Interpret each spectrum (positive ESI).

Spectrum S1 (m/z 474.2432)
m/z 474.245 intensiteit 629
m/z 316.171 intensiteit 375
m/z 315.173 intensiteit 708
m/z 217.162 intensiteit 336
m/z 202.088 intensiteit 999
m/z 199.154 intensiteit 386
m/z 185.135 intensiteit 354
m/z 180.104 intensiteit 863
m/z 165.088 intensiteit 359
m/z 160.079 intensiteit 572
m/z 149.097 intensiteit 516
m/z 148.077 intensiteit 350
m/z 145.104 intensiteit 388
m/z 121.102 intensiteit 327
Fragments with one fitting formula: 121.102 C9H13+. No confident formula. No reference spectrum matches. RT 7.2 min.

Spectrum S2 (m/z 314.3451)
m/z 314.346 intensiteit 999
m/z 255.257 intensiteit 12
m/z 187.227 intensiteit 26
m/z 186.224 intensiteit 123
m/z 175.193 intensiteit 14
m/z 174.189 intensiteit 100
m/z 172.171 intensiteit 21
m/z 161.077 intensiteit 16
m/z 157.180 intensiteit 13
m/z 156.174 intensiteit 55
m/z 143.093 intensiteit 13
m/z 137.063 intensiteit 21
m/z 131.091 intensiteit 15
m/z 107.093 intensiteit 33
Fragments with one fitting formula: 172.171 C10H22NO+. No confident formula. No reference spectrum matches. RT 7.3 min.

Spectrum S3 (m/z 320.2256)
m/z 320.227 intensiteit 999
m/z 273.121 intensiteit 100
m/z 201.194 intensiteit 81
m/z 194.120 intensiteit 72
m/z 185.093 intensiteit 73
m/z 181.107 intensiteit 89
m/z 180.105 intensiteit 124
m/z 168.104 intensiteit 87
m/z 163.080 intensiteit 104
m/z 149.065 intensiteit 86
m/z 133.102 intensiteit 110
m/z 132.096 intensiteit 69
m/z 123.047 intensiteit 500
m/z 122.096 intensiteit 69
Candidate ion formulas, none certain: C16H34NO3S+ (40% of fragment height). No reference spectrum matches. RT 7.3 min.

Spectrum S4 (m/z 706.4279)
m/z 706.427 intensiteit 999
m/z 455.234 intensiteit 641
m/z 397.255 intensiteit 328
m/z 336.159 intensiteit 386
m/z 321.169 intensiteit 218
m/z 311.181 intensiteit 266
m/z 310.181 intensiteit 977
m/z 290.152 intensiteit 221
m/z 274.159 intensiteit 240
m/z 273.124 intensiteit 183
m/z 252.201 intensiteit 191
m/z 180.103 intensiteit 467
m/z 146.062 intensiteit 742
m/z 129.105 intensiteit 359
No confident formula. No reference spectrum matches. RT 7.3 min.

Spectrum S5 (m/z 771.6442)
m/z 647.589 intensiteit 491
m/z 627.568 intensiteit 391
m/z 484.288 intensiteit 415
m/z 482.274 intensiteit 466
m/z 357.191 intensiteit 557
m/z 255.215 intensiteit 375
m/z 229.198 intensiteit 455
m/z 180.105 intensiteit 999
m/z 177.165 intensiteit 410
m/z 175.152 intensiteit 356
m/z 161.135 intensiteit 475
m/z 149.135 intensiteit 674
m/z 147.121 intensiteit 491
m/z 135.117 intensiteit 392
Fragments with one fitting formula: 135.117 C10H15+. No confident formula. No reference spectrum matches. RT 7.4 min.

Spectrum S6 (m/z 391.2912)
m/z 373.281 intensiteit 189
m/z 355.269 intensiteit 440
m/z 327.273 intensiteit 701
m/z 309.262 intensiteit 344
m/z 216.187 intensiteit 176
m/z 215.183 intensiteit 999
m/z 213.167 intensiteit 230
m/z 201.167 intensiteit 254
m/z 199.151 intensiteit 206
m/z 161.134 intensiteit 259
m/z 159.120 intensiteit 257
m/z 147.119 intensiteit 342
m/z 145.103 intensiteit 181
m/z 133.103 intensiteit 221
Neutral losses: H2O to 373.281, 2 H2O to 355.269, CH2O2 + H2O to 327.273. No confident formula. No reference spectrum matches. RT 7.4 min.

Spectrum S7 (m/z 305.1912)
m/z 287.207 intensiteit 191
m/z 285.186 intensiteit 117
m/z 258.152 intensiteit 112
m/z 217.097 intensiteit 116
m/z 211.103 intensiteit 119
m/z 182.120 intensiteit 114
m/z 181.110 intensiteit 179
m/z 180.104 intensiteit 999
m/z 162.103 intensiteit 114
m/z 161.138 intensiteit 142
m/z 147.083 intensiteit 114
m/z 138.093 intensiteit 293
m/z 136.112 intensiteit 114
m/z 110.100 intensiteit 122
No confident formula. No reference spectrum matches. RT 7.4 min.

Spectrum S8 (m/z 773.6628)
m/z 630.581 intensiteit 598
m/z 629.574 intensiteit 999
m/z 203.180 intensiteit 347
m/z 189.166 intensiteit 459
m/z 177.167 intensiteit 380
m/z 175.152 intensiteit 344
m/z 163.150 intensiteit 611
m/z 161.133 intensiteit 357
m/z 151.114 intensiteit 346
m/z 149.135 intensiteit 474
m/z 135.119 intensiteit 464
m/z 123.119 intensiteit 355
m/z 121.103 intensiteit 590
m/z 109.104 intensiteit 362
Best ion formula, uncertain: C49H89O6+. A better scan would help confirm this. Some main peaks are unassigned, so the spectrum may be mixed. RT 7.4 min.

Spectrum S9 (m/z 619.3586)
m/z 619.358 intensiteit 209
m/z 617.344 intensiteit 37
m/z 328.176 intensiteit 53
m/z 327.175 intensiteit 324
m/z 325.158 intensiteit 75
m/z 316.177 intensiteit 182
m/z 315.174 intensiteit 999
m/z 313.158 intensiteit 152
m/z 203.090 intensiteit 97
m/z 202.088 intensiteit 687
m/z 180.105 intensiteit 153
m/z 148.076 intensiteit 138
Best ion formula, uncertain: C27H55O15+. This spectrum alone may not be enough to confirm it. (p = 0.50). RT 7.4 min.
Assigned peaks: m/z 313.158 C23H21O+; m/z 315.174 C23H23O+; m/z 325.158 C24H21O+; m/z 327.175 C24H23O+; m/z 619.358 precursor
Ranked candidates for C27H54O15 [M+H]+: O=COCCOCCOCCOCCOCCOCCOCCOCCOCCOCCOCCOCCOCCO (in silico) (7%); O=C(O)CCOCCOCCOCCOCCOCCOCCOCCOCCOCCOCCOCCOCCO (4%); none of these (89%)

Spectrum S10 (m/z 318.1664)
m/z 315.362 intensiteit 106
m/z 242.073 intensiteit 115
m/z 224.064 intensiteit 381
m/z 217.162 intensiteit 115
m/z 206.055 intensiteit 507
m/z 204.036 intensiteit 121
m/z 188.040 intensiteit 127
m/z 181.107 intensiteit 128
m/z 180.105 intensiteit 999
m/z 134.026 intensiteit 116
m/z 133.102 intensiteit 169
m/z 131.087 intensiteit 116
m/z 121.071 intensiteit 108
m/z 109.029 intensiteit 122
Fragments with one fitting formula: 133.102 C10H13+, 109.029 C6H5O2+. No confident formula. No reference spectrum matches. RT 7.5 min.

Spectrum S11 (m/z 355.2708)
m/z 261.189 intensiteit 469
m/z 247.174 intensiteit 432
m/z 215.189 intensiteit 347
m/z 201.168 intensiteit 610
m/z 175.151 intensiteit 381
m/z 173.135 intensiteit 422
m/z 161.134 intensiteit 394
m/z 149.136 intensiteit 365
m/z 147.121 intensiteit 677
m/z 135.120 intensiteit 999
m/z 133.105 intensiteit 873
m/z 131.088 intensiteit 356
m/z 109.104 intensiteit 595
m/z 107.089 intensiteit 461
No confident formula. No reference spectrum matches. RT 7.6 min.

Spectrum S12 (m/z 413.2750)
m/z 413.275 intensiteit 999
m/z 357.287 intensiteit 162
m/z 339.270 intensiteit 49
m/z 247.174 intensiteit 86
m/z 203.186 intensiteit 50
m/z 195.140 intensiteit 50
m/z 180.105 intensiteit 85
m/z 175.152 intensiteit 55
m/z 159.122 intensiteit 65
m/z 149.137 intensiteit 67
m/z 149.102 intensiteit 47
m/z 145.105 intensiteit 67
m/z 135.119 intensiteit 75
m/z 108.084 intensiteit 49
Fragments with one fitting formula: 159.122 C6H15N4O+. No confident formula. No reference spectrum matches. RT 7.6 min.

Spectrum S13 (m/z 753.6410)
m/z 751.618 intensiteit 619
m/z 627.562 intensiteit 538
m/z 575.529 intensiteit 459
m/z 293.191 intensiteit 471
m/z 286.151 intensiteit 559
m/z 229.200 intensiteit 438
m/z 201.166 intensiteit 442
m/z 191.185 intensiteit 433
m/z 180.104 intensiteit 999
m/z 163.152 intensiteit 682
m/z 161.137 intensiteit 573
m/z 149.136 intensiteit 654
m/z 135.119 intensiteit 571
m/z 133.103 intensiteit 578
No confident formula. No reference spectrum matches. RT 7.6 min.

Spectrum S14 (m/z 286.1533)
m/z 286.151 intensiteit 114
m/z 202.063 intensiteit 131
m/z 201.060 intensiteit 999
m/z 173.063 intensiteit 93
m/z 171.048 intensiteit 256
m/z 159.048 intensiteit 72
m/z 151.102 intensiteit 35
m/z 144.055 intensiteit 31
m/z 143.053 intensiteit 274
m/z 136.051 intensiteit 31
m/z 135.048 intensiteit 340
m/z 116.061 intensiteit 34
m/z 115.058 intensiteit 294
Likely formula C16H19N3O2 ([M+H]+, ion C16H20N3O2+). Some main peaks are unassigned, so the spectrum may be mixed. RT 7.6 min.

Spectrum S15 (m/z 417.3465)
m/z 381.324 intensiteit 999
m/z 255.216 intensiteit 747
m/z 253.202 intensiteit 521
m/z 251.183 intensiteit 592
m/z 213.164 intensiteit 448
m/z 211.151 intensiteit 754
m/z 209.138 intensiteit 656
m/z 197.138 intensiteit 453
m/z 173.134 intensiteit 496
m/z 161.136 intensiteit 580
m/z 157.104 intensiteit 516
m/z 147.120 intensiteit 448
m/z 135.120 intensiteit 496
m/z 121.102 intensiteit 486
Neutral losses: 2 H2O to 381.324. Fragments with one fitting formula: 121.102 C9H13+. No confident formula. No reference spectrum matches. RT 7.7 min.

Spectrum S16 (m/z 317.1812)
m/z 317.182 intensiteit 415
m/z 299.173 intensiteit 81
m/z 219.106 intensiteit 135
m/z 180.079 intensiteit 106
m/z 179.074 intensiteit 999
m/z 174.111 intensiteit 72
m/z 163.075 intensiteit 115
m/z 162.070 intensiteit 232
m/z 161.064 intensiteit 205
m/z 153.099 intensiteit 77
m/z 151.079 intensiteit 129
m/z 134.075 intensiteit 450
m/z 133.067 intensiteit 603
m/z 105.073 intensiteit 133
No confident formula. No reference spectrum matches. RT 7.7 min.

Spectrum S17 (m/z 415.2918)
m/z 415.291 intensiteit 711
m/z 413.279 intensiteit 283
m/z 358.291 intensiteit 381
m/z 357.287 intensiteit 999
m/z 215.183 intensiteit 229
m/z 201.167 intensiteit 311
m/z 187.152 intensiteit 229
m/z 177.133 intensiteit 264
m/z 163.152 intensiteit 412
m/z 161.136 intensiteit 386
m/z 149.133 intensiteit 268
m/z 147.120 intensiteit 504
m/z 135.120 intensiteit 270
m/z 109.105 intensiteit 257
Fragments with one fitting formula: 149.133 C11H17+. No confident formula. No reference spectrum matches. RT 7.7 min.

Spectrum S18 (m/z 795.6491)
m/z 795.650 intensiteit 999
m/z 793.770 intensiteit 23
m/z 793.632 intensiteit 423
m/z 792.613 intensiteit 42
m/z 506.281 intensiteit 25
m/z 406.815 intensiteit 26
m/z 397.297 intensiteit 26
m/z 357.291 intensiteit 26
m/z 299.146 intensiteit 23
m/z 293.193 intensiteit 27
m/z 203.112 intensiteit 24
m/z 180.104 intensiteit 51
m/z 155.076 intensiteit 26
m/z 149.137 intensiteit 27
Best ion formula, uncertain: C51H87O6+. RT 7.8 min.

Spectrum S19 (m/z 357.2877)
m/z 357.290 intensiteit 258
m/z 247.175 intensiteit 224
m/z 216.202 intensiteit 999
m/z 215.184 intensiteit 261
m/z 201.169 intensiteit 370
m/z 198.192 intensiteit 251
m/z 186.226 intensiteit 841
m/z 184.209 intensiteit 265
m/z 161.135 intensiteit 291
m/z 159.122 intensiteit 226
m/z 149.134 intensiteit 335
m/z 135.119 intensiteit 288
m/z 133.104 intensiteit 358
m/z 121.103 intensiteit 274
No confident formula. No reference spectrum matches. RT 7.9 min.

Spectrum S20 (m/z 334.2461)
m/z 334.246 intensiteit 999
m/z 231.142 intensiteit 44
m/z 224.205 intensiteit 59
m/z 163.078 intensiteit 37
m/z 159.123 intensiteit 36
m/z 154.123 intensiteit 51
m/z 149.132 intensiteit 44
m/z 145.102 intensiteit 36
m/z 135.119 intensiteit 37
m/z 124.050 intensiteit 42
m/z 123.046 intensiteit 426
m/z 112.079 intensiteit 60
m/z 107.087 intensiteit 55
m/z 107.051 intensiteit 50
Fragments with one fitting formula: 159.123 C6H15N4O+, 154.123 C9H16NO+. No confident formula. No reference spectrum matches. RT 8.0 min.

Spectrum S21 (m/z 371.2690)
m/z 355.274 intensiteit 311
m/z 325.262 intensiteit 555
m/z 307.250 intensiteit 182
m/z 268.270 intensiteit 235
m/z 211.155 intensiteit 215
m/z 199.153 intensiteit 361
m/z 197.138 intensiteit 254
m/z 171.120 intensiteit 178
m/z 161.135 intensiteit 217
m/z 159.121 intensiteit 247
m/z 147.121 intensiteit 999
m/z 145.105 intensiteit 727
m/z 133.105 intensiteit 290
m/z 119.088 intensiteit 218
Neutral losses: CH2O2 to 325.262. No confident formula. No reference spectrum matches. RT 8.0 min.

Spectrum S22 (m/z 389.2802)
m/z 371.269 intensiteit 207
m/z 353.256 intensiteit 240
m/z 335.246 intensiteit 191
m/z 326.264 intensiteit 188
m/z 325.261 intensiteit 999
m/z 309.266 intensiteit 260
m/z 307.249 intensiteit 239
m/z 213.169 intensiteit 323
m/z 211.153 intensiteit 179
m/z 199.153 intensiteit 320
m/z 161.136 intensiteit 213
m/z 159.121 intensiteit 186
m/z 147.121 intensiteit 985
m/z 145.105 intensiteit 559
Neutral losses: H2O to 371.269, 3 H2O to 335.246, CH2O2 + H2O to 325.261. No confident formula. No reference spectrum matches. RT 8.0 min.

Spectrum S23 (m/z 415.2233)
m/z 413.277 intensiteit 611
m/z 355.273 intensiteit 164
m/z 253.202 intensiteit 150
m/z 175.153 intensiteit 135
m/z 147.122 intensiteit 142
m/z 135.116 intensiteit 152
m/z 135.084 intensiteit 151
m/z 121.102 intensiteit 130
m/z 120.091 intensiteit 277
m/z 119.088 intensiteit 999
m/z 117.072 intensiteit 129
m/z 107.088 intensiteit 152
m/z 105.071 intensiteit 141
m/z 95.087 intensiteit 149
Fragments with one fitting formula: 135.116 C10H15+, 121.102 C9H13+, 105.071 C8H9+. No confident formula. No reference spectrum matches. RT 8.1 min.

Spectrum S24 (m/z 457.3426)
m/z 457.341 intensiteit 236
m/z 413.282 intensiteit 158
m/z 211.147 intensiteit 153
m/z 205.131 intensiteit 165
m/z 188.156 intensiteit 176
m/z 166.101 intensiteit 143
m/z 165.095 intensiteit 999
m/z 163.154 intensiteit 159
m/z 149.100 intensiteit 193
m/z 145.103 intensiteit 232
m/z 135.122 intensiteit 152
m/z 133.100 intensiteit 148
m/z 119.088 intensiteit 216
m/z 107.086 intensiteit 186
Best ion formula, uncertain: C28H45N2O3+. Some main peaks are unassigned, so the spectrum may be mixed. RT 8.1 min.

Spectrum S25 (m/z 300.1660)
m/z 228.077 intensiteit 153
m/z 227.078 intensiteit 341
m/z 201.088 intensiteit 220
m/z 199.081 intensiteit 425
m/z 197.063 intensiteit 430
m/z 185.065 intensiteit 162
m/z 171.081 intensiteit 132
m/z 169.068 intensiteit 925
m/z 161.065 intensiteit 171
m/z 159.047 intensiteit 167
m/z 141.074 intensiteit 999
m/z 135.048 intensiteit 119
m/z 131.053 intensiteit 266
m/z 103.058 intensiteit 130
No confident formula. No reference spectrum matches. RT 8.2 min.

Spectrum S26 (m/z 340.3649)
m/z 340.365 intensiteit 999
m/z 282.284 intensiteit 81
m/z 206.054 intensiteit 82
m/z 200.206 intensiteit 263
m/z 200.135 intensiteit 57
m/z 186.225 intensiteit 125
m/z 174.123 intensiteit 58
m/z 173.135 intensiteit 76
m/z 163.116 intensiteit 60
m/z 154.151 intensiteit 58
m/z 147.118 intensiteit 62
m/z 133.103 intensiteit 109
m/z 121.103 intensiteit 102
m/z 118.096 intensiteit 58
Fragments with one fitting formula: 118.096 C4H12N3O+. No confident formula. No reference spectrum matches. RT 8.2 min.

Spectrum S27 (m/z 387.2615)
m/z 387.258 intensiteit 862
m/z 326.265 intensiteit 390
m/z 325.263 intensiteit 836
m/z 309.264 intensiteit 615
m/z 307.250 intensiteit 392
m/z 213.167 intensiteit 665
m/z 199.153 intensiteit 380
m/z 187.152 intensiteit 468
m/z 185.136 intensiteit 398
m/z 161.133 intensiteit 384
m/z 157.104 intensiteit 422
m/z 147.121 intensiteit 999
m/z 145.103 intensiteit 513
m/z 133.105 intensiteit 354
Fragments with one fitting formula: 161.133 C12H17+. No confident formula. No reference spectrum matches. RT 8.2 min.

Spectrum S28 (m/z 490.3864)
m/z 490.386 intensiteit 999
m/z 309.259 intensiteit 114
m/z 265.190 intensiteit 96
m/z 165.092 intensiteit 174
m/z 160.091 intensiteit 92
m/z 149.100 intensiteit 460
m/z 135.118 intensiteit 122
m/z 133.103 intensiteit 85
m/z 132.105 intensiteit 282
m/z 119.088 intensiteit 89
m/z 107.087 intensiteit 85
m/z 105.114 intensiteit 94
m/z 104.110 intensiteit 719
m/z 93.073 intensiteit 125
Best ion formula, uncertain: C30H52NO4+. Some main peaks are unassigned, so the spectrum may be mixed. RT 8.3 min.

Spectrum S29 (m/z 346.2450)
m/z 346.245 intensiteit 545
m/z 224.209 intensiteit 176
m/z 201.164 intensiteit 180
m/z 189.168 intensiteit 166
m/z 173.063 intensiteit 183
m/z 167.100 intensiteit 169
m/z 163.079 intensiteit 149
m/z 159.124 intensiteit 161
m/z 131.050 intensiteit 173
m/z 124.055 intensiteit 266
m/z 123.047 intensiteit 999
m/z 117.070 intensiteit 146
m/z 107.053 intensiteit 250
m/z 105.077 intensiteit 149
Fragments with one fitting formula: 117.070 C9H9+. No confident formula. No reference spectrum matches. RT 8.3 min.

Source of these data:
Listed for the study as a whole: Homo sapiens, Rattus norvegicus
Instrument: maXis
Preparation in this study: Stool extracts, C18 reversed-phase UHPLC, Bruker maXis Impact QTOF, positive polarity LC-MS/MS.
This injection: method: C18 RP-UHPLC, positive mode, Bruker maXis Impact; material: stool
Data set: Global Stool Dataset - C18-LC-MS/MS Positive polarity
Keywords: Stool
